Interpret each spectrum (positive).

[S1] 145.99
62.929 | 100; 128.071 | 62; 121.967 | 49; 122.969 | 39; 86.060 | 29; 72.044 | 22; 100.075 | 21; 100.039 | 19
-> Likely inorganic or metal-containing ion. (p = 0.80). tR 465 s.

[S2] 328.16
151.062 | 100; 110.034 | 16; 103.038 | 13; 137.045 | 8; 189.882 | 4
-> By mass alone: 110.034 C4H4N3O+, 103.038 C4H7O3+. tR 466 s.

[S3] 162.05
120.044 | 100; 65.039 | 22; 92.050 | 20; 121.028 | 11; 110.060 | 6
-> No annotation. tR 466 s.

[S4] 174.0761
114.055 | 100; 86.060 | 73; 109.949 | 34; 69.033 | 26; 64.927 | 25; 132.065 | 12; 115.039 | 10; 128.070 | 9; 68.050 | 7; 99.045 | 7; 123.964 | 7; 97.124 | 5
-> By mass alone: 132.065 C5H10NO3+, 115.039 C5H7O3+, 114.055 C5H8NO2+, 99.045 C5H7O2+, 86.060 C4H8NO+, 69.033 C4H5O+, 68.050 C4H6N+. tR 467 s.

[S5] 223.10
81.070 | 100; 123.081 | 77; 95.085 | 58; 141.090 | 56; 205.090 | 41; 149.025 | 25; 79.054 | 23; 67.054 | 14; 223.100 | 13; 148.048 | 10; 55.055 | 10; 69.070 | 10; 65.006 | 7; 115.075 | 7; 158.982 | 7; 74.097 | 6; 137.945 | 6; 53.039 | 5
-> By mass alone: 115.075 C6H11O2+, 95.085 C7H11+, 81.070 C6H9+, 79.054 C6H7+, 69.070 C5H9+, 67.054 C5H7+, 55.055 C4H7+. tR 467 s.

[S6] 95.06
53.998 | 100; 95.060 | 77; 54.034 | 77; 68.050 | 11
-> By mass alone: 68.050 C4H6N+, 54.034 C3H4N+. tR 468 s.

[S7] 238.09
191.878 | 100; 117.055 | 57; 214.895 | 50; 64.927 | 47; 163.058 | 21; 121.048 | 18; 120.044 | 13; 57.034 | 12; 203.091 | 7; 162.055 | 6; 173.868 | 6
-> By mass alone: 57.034 C3H5O+. tR 468 s.

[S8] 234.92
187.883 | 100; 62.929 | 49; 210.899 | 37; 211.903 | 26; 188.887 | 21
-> Likely inorganic or metal-containing ion. (p = 0.80). tR 468 s.

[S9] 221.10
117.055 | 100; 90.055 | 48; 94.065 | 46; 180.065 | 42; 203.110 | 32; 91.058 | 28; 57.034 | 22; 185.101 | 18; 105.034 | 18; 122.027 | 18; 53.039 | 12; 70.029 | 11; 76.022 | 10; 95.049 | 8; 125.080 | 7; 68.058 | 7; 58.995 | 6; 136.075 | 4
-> By mass alone: 117.055 C5H9O3+, 94.065 C6H8N+, 90.055 C3H8NO2+, 70.029 C3H4NO+, 57.034 C3H5O+, 53.039 C4H5+. tR 469 s.

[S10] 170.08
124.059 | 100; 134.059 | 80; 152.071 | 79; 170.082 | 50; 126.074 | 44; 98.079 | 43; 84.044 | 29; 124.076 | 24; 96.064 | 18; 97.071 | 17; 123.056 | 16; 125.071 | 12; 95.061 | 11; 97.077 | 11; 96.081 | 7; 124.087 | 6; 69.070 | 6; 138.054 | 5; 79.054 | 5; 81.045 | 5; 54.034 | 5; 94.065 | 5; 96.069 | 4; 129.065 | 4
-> By mass alone: 152.071 C8H10NO2+, 124.087 C6H10N3+, 124.076 C7H10NO+, 97.077 C5H9N2+, 96.081 C6H10N+, 95.061 C5H7N2+, 84.044 C4H6NO+, 79.054 C6H7+, 69.070 C5H9+. Often a marker: 84.044 (glutamate or glutamine fragment); isomers are possible. tR 470 s.

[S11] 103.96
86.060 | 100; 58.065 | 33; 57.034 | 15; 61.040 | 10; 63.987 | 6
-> Not annotated. tR 471 s.

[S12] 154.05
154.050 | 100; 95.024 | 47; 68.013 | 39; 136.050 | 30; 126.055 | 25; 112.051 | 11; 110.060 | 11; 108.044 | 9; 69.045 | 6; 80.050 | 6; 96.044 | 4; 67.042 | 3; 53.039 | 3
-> By mass alone: 126.055 C6H8NO2+, 112.051 C4H6N3O+, 110.060 C6H8NO+, 108.044 C6H6NO+, 96.044 C5H6NO+, 95.024 C4H3N2O+, 80.050 C5H6N+, 68.013 C3H2NO+, 53.039 C4H5+. tR 473 s.

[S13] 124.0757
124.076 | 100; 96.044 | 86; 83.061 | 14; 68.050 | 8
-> By mass alone: 96.044 C5H6NO+, 83.061 C4H7N2+, 68.050 C4H6N+. tR 473 s.

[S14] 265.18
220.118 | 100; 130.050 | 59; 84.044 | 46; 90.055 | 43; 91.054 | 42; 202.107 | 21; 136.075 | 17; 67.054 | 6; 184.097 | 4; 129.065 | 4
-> By mass alone: 91.054 C7H7+, 67.054 C5H7+. Often a marker: 91.054 (benzyl or tropylium); isomers are possible. tR 473 s.

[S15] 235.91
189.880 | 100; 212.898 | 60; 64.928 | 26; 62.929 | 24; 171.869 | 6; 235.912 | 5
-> Likely inorganic or metal-containing ion. (p = 0.80). tR 474 s.

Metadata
Species: Homo sapiens
Mass spectrometer: Q Exactive
Preparation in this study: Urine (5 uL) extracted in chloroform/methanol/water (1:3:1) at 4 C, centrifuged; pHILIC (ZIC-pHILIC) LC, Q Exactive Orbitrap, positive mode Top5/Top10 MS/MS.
Smoking: NonSmoker
Extract: chloroform/methanol/water (1:3:1)
Clinical group: resistant hypertension patients
Material: urine
Method: pHILIC, Q Exactive, positive mode MS/MS
Dataset: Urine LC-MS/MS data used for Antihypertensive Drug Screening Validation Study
